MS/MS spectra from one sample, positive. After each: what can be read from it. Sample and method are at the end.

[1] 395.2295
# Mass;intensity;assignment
70.065;268;C4H8N+
84.081;731;C5H10N+
86.096;215;C5H12N+
116.071;285;C5H10NO2+
120.066;220;C4H10NO3+
120.081;520;C8H10N+
130.087;258;C6H12NO2+
238.155;451;C12H20N3O2+ (C7H11NO3 lost)
367.234;890;C18H31N4O4+ (CO lost)
395.230;999;C19H31N4O5+ precursor
Which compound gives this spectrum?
[M+H]+ of C19H30N4O5; a weak lead is Lys-Thr-Phe, CC(O)C(NC(=O)C(N)CCCCN)C(=O)NC(Cc1ccccc1)C(=O)O or something close to it. Estimated probability 0.50. Observed at 1.0 min.

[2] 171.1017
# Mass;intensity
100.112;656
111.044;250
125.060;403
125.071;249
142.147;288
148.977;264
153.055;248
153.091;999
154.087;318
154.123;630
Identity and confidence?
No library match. Formula: undetermined. Neutral losses: H2O to 153.091, C2H6O to 125.060. By mass alone: 125.071 C6H9N2O+, 125.060 C7H9O2+, 111.044 C6H7O2+. Observed at 1.0 min.

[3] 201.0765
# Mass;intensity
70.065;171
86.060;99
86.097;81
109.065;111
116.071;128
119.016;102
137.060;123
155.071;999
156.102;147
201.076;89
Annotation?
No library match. Formula: undetermined. Neutral losses: CH2O2 to 155.071, CH2O2 + H2O to 137.060. By mass alone: 155.071 C8H11O3+, 109.065 C7H9O+, 70.065 C4H8N+. Observed at 1.1 min.

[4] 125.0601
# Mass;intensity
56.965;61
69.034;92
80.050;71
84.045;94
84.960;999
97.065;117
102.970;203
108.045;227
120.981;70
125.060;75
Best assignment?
Composition C7H9O2+; not identified further. May be an in-source fragment. Much of the strong signal is not assigned to this ion. Observed at 1.2 min.

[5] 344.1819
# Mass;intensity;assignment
70.065;999;C4H8N+
72.081;209;C4H10N+
84.081;240;C5H10N+
86.097;449;C5H12N+
116.071;142;C5H10NO2+
136.076;419;C8H10NO+
185.093;599;C8H13N2O3+ (C7H13NO3 lost)
186.113;154;C9H16NO3+ (C6H10N2O3 lost)
213.087;280;C9H13N2O4+ (C6H13NO2 lost)
229.155;423;C11H21N2O3+ (C4H5NO3 lost)
Which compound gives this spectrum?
[M+H]+ of C15H25N3O6; a weak lead is Asp-Pro-Ile, CCC(C)C(NC(=O)C1CCCN1C(=O)C(N)CC(=O)O)C(=O)O or something close to it. Estimated probability 0.52. Observed at 1.2 min.
Ranked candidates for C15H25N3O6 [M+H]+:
Asp-Pro-Ile, CCC(C)C(NC(=O)C1CCCN1C(=O)C(N)CC(=O)O)C(=O)O 0.24
Asp-Pro-Leu, CC(C)CC(NC(=O)C1CCCN1C(=O)C(N)CC(=O)O)C(=O)O 0.16
none of these 0.60

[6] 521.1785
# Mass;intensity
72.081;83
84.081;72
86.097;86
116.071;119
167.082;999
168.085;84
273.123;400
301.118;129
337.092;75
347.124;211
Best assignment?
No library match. Formula: undetermined. By mass alone: 167.082 C8H11N2O2+, 116.071 C5H10NO2+, 86.097 C5H12N+, 84.081 C5H10N+, 72.081 C4H10N+. Observed at 1.2 min.

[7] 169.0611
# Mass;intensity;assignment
100.112;31;
123.044;29;
124.076;119;
125.060;142;
126.055;25;
128.071;26;
150.055;23;
152.035;999;C7H6NO3+ (NH3 lost)
152.071;49;
153.038;74;
Identity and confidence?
C7H9N2O3+; most likely C7H8N2O3 as [M+H]+. No structure assigned. Estimated probability 0.71. Observed at 1.3 min.

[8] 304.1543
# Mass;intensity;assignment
70.065;219;C4H8N+
81.034;202;C5H5O+
84.081;297;C5H10N+
86.097;270;C5H12N+
100.076;350;C5H10NO+
146.081;300;C6H12NO3+ (C11H10O lost)
173.084;207;C11H11NO+•
245.129;257;
275.116;200;C15H17NO4+•
304.154;999;C17H22NO4+ precursor
Annotation?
Ion formula probably C17H22NO4+. Estimated probability 0.76. Observed at 1.3 min.

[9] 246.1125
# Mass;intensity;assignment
70.065;68;C4H8N+ (C10H8O3 lost)
72.081;62;C4H10N+ (C10H6O3 lost)
81.034;57;C5H5O+ (C9H11NO2 lost)
84.081;54;C5H10N+ (C9H6O3 lost)
86.097;106;
112.076;40;C6H10NO+ (C8H6O2 lost)
114.066;51;
116.071;43;C5H10NO2+ (C9H6O lost)
202.087;91;C12H12NO2+ (C2H4O lost)
246.113;999;C14H16NO3+ precursor
Best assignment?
Ion formula probably C14H16NO3+. Estimated probability 0.90. Observed at 1.3 min.

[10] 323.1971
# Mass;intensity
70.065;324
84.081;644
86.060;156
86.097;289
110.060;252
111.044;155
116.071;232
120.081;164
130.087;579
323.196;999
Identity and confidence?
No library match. Candidate ion formulas, none certain: C17H27N2O4+, score 0.68. Under C17H27N2O4+: main product ions: 130.087 C6H12NO2+, 120.081 C8H10N+, 116.071 C5H10NO2+, 111.044 C6H7O2+, 110.060 C6H8NO+, 86.097 C5H12N+, 86.060 C4H8NO+, 84.081 C5H10N+, 70.065 C4H8N+. Observed at 1.3 min.

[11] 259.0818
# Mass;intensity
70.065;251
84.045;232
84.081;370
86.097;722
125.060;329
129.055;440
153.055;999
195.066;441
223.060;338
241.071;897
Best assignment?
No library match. Formula: undetermined. Neutral losses: H2O to 241.071, 2 H2O to 223.060, CH2O2 + H2O to 195.066. By mass alone: 153.055 C8H9O3+, 129.055 C6H9O3+, 125.060 C7H9O2+, 84.081 C5H10N+, 84.045 C4H6NO+, 70.065 C4H8N+. Observed at 1.3 min.

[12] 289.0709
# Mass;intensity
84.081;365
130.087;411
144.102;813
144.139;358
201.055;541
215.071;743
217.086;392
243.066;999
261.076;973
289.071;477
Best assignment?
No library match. Formula: undetermined. Neutral losses: CO to 261.076, CH2O2 to 243.066, C2H2O3 to 215.071. By mass alone: 144.102 C7H14NO2+, 130.087 C6H12NO2+, 84.081 C5H10N+. Observed at 1.3 min.

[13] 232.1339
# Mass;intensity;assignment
72.081;470;C4H10N+ (C10H8O2 lost)
74.060;262;C3H8NO+ (C11H10O lost)
81.034;81;C5H5O+ (C9H13NO lost)
83.049;149;C5H7O+ (C9H11NO lost)
86.097;495;C5H12N+ (C9H6O2 lost)
132.102;127;C6H14NO2+ (C8H4 lost)
134.097;96;C9H12N+ (C5H6O2 lost)
136.076;104;C8H10NO+ (C6H8O lost)
187.145;93;
232.133;999;C14H18NO2+ precursor
Which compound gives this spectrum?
C14H18NO2+; most likely C14H17NO2 as [M+H]+. No structure assigned. Estimated probability 0.72. Observed at 1.4 min.

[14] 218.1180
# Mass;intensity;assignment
72.081;242;C4H10N+ (C9H6O2 lost)
74.060;111;C3H8NO+ (C10H8O lost)
84.081;137;C5H10N+ (C8H6O2 lost)
85.065;82;C5H9O+ (C8H7NO lost)
86.097;80;C5H12N+ (C8H4O2 lost)
90.055;117;C3H8NO2+ (C10H8 lost)
148.097;119;
154.123;232;
172.133;319;
218.118;999;C13H16NO2+ precursor
Best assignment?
Ion formula probably C13H16NO2+. Estimated probability 0.66. Observed at 1.4 min.
Ranked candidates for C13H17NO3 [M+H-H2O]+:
romifenone, O=C(CCN1CCOCC1)c1ccccc1O 0.18
none of these 0.82

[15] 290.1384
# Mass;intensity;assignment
70.066;287;C4H8N+
72.081;75;C4H10N+
81.034;70;C5H5O+
84.081;85;C5H10N+
130.087;52;C6H12NO2+ (C10H8O2 lost)
144.102;128;C7H14NO2+ (C9H6O2 lost)
244.133;51;C15H18NO2+ (CH2O2 lost)
272.092;81;
272.128;91;C16H18NO3+ (H2O lost)
290.139;999;C16H20NO4+ precursor
What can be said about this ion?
Ion formula probably C16H20NO4+. A better scan would help confirm this. Estimated probability 0.75. Observed at 1.4 min.

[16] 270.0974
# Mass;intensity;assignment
70.065;575;C4H8N+
72.081;316;C4H10N+ (C8H6O6 lost)
81.034;299;C5H5O+ (C7H11NO5 lost)
84.081;486;C5H10N+ (C7H6O6 lost)
126.055;283;C6H8NO2+ (C6H8O4 lost)
128.144;999;
160.076;375;C10H10NO+ (C2H6O5 lost)
224.092;357;C11H14NO4+ (CH2O2 lost)
253.071;314;C12H13O6+ (NH3 lost)
270.098;316;C12H16NO6+ precursor
Which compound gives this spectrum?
Ion formula probably C12H16NO6+. Estimated probability 0.80. Observed at 1.5 min.

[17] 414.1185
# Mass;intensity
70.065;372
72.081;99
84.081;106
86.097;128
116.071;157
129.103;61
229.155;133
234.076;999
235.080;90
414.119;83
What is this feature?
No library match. Formula: undetermined. By mass alone: 129.103 C6H13N2O+, 116.071 C5H10NO2+, 86.097 C5H12N+, 84.081 C5H10N+, 72.081 C4H10N+, 70.065 C4H8N+. Observed at 1.5 min.

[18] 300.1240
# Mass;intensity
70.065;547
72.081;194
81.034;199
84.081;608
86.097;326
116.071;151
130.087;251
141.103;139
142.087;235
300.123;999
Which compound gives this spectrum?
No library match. Candidate ion formulas, none certain: C17H18NO4+, score 0.31. By mass alone: 142.087 C7H12NO2+, 141.103 C7H13N2O+, 130.087 C6H12NO2+, 116.071 C5H10NO2+, 86.097 C5H12N+, 84.081 C5H10N+, 81.034 C5H5O+, 72.081 C4H10N+, 70.065 C4H8N+. Observed at 1.5 min.

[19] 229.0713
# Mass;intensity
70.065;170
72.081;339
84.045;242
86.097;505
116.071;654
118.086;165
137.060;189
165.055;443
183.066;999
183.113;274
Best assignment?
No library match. Formula: undetermined. Neutral losses: CH2O2 to 183.066, CH2O2 + H2O to 165.055. By mass alone: 84.045 C4H6NO+, 70.065 C4H8N+. Observed at 1.5 min.

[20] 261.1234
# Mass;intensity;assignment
56.050;255;C3H6N+
70.065;720;C4H8N+ (C10H9NO3 lost)
84.081;154;C5H10N+ (C9H7NO3 lost)
86.097;312;C5H12N+ (C9H5NO3 lost)
104.053;831;
107.049;292;C7H7O+ (C7H10N2O2 lost)
136.076;592;C8H10NO+ (C6H7NO2 lost)
146.060;387;C9H8NO+ (C5H9NO2 lost)
188.071;668;C11H10NO2+ (C3H7NO lost)
261.123;999;C14H17N2O3+ precursor
Identity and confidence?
Composition C14H17N2O3+; not identified further. Likely class: Carboxylic acids and derivatives. Estimated probability 1.00. Observed at 1.5 min.

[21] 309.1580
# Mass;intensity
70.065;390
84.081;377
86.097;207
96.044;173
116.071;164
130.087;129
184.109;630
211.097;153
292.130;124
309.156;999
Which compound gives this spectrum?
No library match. Formula: undetermined. By mass alone: 130.087 C6H12NO2+, 116.071 C5H10NO2+, 96.044 C5H6NO+, 86.097 C5H12N+, 84.081 C5H10N+, 70.065 C4H8N+. Observed at 1.6 min.

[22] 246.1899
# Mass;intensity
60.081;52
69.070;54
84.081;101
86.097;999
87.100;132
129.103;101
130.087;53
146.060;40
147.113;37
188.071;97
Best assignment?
C12H25N2O3+; most likely C12H24N2O3 as [M+H]+. No structure assigned. The selected precursor is its M+1 isotope peak. Estimated probability 0.76. Observed at 1.6 min.

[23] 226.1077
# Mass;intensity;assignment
86.097;368;C5H12N+ (C6H4O4 lost)
100.112;881;
126.055;445;C6H8NO2+ (C5H8O2 lost)
181.086;259;C10H13O3+ (CH3NO lost)
208.097;342;C11H14NO3+ (H2O lost)
209.081;285;C11H13O4+ (NH3 lost)
209.165;280;
210.077;501;C10H12NO4+ (CH4 lost)
210.113;240;
226.108;999;C11H16NO4+ precursor
Identity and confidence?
Composition C11H16NO4+; not identified further. Estimated probability 0.99. Observed at 1.6 min.

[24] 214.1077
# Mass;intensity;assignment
70.066;569;C4H8N+ (C6H8O4 lost)
88.076;380;C4H10NO+ (C6H6O3 lost)
151.076;716;C9H11O2+ (CH5NO2 lost)
155.070;579;C8H11O3+ (C2H5NO lost)
168.048;775;
168.102;725;C9H14NO2+ (CH2O2 lost)
169.086;999;C9H13O3+ (CH3NO lost)
196.098;508;C10H14NO3+ (H2O lost)
197.081;460;C10H13O4+ (NH3 lost)
214.107;568;C10H16NO4+ precursor
Best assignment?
C10H16NO4+; most likely C10H15NO4 as [M+H]+. No structure assigned. Estimated probability 0.77. Observed at 1.7 min.

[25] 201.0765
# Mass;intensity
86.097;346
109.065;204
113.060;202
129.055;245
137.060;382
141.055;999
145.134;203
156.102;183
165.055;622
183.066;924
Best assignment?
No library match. Formula: undetermined. Neutral losses: H2O to 183.066, 2 H2O to 165.055, C2H4O2 to 141.055, CH2O2 + H2O to 137.060. By mass alone: 141.055 C7H9O3+, 129.055 C6H9O3+, 113.060 C6H9O2+, 109.065 C7H9O+. Observed at 1.7 min.

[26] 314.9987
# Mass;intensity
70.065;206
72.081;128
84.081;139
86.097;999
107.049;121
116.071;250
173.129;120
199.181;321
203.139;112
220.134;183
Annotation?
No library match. Formula: undetermined. By mass alone: 107.049 C7H7O+, 86.097 C5H12N+, 84.081 C5H10N+, 72.081 C4H10N+, 70.065 C4H8N+. Observed at 1.7 min.

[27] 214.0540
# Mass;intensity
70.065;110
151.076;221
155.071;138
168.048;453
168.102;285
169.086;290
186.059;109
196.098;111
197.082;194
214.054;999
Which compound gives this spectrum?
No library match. Formula: undetermined. Neutral losses: CO to 186.059, CH2O2 to 168.048. By mass alone: 155.071 C8H11O3+, 70.065 C4H8N+. Observed at 1.7 min.

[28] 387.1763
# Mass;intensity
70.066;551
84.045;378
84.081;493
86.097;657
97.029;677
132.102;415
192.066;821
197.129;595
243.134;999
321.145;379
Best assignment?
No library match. Candidate ion formulas, none certain: C17H27N2O8+, score 0.86. The first would be C17H26N2O8 as [M+H]+. Under C17H27N2O8+: fragment formulas: 321.145 C16H21N2O5+, 243.134 C11H19N2O4+, 197.129 C10H17N2O2+, 192.066 C10H10NO3+, 132.102 C6H14NO2+, 97.029 C5H5O2+, 86.097 C5H12N+, 84.081 C5H10N+, 84.045 C4H6NO+, 70.066 C4H8N+. Observed at 1.7 min.

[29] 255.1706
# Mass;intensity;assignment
70.066;611;C4H8N+ (C9H15NO3 lost)
84.081;213;C5H10N+ (C8H13NO3 lost)
98.097;517;C6H12N+ (C7H11NO3 lost)
127.039;148;C6H7O3+ (C7H16N2 lost)
158.118;481;C8H16NO2+ (C5H7NO lost)
163.039;178;
227.176;999;C12H23N2O2+ (CO lost)
237.076;155;
238.107;158;
255.171;769;C13H23N2O3+ precursor
What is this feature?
Ion formula probably C13H23N2O3+. A better scan would help confirm this. Estimated probability 0.71. Observed at 1.7 min.

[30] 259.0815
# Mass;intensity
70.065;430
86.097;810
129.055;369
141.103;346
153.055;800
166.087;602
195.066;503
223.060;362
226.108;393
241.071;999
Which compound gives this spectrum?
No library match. Formula: undetermined. Neutral losses: H2O to 241.071, 2 H2O to 223.060, CH2O2 + H2O to 195.066. By mass alone: 153.055 C8H9O3+, 129.055 C6H9O3+, 70.065 C4H8N+. Observed at 1.7 min.

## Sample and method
Source: Homo sapiens
MS platform: Q Exactive
Preparation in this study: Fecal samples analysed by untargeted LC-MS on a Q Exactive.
Material: feces
Clinical group: inflammatory bowel disease
Dataset: IBD Stool Samples Metabolomics
Accession: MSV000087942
